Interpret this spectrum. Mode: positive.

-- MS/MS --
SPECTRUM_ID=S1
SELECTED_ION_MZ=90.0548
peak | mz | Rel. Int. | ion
1 | 44.049 | 1.000 | C2H6N+ (loss of CH2O2)
2 | 51.983 | 0.055 | 
Interpretation: Likely formula C3H7NO2 ([M+H]+, ion C3H8NO2+). Likely class: Carboxylic acids and derivatives. A better scan would help confirm this. Estimated probability 0.92. Elutes at 92 s. Collision energy 50.
Structure candidates for C3H7NO2 [M+H]+, most likely first: Alanine, CC(N)C(=O)O 46%; Sarcosine, CNCC(=O)O 12%; something else 42%

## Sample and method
Acquired on: Thermo Orbitrap Exploris 240
Run type: pooled QC
Run details: material: Bacterial cells
Data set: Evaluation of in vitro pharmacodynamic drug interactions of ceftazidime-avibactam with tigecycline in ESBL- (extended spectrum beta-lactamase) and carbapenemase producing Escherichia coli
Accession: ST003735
